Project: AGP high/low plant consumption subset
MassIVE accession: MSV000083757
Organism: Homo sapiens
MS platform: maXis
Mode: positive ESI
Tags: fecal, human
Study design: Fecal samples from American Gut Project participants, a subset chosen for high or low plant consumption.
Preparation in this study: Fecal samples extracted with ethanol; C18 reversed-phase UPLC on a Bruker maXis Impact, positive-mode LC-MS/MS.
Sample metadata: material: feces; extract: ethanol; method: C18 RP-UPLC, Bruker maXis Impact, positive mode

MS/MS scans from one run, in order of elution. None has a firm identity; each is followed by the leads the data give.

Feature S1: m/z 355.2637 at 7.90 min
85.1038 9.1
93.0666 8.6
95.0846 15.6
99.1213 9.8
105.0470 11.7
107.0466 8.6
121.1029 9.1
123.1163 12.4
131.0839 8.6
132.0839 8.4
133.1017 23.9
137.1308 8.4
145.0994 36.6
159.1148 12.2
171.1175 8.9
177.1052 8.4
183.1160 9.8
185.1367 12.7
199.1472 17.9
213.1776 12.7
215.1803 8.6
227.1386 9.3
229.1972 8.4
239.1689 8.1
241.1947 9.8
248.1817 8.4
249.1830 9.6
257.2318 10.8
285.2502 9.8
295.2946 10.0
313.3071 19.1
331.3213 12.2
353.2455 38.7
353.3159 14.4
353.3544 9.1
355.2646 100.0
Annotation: Low-mass fragments fit 123.1163 C9H15+, 95.0846 C7H11+.

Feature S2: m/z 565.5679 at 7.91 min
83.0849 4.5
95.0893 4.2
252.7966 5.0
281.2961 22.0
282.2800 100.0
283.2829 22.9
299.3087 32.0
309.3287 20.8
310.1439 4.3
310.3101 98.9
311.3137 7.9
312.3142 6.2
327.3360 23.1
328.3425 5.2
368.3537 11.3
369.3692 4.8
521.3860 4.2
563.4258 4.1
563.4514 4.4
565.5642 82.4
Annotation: Ion formula probably C36H73N2O2+. This spectrum alone may not be enough to confirm it.

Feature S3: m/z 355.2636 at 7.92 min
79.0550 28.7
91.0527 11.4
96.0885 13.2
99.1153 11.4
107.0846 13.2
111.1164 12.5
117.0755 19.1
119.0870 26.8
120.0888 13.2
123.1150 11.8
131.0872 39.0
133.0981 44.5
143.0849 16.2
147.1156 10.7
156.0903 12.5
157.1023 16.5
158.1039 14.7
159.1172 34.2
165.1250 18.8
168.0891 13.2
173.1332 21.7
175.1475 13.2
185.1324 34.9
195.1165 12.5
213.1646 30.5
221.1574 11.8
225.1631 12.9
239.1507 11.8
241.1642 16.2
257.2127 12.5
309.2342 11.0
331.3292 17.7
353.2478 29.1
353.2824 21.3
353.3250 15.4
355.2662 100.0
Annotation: Low-mass fragments fit 159.1172 C12H15+, 143.0849 C11H11+, 111.1164 C8H15+, 107.0846 C8H11+.

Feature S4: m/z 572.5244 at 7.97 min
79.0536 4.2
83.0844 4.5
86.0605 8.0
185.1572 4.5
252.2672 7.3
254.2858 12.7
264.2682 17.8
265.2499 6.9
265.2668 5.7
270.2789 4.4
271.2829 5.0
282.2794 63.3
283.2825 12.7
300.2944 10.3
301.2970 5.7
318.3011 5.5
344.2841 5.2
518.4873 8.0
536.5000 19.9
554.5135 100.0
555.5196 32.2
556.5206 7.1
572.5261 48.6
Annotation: Tentatively the lipid Cer 34:0;O4 (C34H69NO5, [M+H]+).
Assigned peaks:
  m/z 79.0536 C6H7+
  m/z 83.0844 C6H11+
  m/z 86.0605 C4H8NO+
  m/z 252.2672 C17H34N+
  m/z 264.2682 C18H34N+
  m/z 270.2789 C17H36NO+
  m/z 282.2794 C18H36NO+
  m/z 554.5135 C34H68NO4+
  m/z 572.5261 precursor

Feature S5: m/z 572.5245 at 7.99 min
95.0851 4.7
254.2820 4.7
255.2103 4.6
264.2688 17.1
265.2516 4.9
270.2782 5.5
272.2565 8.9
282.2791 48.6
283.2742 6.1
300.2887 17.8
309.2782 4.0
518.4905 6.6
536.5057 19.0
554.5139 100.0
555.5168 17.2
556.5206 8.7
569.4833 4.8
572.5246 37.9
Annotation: Tentatively the lipid Cer 34:0;O4 (C34H69NO5, [M+H]+).
Assigned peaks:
  m/z 95.0851 C7H11+
  m/z 255.2103 C19H27+
  m/z 264.2688 C18H34N+
  m/z 265.2516 C18H33O+
  m/z 270.2782 C17H36NO+
  m/z 282.2791 C18H36NO+
  m/z 300.2887 C18H38NO2+
  m/z 309.2782 C20H37O2+
  m/z 518.4905 C34H64NO2+
  m/z 554.5139 C34H68NO4+
  m/z 572.5246 precursor

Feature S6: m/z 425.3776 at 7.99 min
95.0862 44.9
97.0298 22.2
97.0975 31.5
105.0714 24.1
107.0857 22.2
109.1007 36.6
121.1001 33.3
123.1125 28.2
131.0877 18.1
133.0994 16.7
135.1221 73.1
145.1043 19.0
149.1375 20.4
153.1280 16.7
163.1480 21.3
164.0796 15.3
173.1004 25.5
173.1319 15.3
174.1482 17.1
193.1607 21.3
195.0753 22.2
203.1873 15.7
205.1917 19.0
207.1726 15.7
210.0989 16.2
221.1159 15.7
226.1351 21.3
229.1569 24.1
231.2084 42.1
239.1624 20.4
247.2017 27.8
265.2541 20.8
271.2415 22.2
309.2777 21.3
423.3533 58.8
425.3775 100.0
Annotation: Ion formula probably C30H49O+. Much of the strong signal is not assigned to this ion.

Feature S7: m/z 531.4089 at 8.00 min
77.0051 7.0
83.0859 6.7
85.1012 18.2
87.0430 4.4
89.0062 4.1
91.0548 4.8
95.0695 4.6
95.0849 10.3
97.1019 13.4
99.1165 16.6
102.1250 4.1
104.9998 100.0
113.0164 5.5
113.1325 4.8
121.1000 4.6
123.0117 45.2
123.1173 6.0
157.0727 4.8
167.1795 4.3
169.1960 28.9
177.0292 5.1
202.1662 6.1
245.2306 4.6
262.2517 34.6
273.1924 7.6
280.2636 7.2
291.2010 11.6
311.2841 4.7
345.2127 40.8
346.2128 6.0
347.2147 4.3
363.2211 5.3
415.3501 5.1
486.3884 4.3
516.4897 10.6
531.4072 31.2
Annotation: Likely CCCCCCCCCCCCOC(=O)CCSCCC(=O)OCCCCCCC(O)CCCCC or a close isomer (C30H58O5S, [M+H]+). Likely class: Carboxylic acids and derivatives. This scan alone may not settle the call.
Assigned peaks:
  m/z 77.0051 C2H5OS+
  m/z 83.0859 C6H11+
  m/z 85.1012 C6H13+
  m/z 87.0430 C4H7O2+
  m/z 89.0062 C3H5OS+
  m/z 91.0548 C7H7+
  m/z 95.0849 C7H11+
  m/z 97.1019 C7H13+
  m/z 99.1165 C7H15+
  m/z 104.9998 C3H5O2S+
  m/z 113.1325 C8H17+
  m/z 121.1000 C9H13+
  m/z 123.0117 C3H7O3S+
  m/z 123.1173 C9H15+
  m/z 167.1795 C12H23+
  m/z 531.4072 precursor

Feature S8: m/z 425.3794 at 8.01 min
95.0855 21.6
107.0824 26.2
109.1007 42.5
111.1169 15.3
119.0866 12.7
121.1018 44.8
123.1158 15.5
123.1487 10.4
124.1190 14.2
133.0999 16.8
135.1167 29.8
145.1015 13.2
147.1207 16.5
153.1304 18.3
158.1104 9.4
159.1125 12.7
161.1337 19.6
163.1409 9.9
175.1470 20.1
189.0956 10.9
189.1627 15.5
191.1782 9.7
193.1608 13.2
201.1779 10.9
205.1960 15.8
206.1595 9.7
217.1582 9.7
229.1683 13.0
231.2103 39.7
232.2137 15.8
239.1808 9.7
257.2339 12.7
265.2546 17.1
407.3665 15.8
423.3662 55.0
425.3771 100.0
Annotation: Ion formula probably C30H49O+.

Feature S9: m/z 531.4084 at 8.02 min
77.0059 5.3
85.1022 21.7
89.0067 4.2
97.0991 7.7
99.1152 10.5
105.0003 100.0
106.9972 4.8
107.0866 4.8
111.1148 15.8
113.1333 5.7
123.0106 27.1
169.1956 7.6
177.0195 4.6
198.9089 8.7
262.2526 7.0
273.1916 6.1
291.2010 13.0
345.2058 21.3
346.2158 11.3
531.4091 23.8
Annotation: Likely CCCCCCCCCCCCOC(=O)CCSCCC(=O)OCCCCCCC(O)CCCCC or a close isomer (C30H58O5S, [M+H]+). Likely class: Carboxylic acids and derivatives. This scan alone may not settle the call.
Assigned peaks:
  m/z 77.0059 C2H5OS+
  m/z 105.0003 C3H5O2S+
  m/z 106.9972 C2H3O5+
  m/z 123.0106 C3H7O3S+
  m/z 169.1956 C12H25+
  m/z 531.4091 precursor

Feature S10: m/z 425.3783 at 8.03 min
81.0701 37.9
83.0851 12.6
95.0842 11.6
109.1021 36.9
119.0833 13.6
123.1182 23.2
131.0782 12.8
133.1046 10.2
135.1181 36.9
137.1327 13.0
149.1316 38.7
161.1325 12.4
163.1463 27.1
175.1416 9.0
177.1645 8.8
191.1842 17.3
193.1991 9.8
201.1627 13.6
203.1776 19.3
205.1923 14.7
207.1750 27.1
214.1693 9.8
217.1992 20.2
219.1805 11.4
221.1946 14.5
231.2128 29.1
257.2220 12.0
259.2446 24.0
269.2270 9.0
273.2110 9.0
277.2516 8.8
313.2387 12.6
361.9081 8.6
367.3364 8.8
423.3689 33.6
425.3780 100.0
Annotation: Ion formula C30H49O+; adduct and structure open.

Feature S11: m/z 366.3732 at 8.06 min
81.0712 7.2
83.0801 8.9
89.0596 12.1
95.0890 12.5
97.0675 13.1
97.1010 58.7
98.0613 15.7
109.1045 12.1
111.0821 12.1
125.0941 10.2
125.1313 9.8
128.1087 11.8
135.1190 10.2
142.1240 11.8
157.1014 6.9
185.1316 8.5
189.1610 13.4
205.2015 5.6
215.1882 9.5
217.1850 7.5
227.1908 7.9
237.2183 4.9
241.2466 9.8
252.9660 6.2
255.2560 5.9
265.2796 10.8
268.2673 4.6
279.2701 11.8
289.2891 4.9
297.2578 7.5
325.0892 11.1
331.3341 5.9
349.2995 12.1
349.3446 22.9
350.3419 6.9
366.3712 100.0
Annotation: Probably FA 24:1 amide, C24H47NO, as [M+H]+.

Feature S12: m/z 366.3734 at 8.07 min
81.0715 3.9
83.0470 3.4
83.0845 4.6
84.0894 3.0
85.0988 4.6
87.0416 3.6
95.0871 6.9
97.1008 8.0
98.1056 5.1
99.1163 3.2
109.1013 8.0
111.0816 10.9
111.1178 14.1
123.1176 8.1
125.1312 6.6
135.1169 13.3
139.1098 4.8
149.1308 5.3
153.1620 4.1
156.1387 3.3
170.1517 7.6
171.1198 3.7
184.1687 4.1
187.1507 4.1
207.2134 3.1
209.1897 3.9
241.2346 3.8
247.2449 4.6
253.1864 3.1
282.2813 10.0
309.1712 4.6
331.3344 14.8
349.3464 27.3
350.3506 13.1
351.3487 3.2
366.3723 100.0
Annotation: Probably FA 24:1 amide, C24H47NO, as [M+H]+.

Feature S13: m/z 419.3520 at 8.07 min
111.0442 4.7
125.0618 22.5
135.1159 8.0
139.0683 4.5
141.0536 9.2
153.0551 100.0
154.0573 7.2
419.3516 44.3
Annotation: Ion formula probably C27H47O3+. This scan alone may not settle the call.
Assigned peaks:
  m/z 111.0442 C6H7O2+
  m/z 135.1159 C10H15+
  m/z 141.0536 C7H9O3+
  m/z 153.0551 C8H9O3+
  m/z 419.3516 precursor

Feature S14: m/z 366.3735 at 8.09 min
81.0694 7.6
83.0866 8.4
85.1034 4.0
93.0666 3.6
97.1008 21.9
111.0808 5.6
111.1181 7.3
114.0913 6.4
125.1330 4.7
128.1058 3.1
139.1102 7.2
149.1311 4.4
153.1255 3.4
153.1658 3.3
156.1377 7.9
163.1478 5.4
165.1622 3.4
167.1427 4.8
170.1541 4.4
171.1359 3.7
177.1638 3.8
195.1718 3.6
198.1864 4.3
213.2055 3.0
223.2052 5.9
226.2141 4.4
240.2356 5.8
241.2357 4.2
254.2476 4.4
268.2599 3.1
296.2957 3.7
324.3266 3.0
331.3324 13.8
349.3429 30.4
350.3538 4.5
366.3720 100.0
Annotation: Ion formula probably C24H48NO+.

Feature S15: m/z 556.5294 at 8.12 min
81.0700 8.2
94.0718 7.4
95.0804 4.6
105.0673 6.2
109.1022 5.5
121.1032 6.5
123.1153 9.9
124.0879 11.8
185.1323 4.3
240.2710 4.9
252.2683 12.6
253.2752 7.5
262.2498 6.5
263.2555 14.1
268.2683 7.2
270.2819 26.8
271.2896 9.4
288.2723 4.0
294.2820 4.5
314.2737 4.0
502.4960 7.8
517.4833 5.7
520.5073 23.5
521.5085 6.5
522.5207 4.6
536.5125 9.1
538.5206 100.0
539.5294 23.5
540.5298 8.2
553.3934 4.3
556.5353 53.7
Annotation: Mass differences fit 2 H2O to 520.5073. Ranked ion formulas (unconfirmed): C34H70NO4+ (42% of fragment height). Top candidate: [M+H]+ of C34H69NO4. Assuming C34H70NO4+: main product ions: 538.5206 C34H68NO3+, 520.5073 C34H66NO2+, 502.4960 C34H64NO+, 252.2683 C17H34N+, 185.1323 C14H17+, 81.0700 C6H9+.

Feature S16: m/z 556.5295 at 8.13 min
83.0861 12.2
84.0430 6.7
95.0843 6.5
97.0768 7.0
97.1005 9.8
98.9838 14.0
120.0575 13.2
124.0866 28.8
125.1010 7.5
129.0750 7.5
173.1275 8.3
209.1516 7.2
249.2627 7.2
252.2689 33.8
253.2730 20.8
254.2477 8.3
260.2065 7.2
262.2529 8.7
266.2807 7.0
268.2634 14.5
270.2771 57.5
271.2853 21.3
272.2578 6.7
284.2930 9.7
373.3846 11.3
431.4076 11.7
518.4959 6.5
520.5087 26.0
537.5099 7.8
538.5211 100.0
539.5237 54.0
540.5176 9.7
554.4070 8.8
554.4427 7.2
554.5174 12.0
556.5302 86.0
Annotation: Ion formula C34H70NO4+; adduct and structure open.
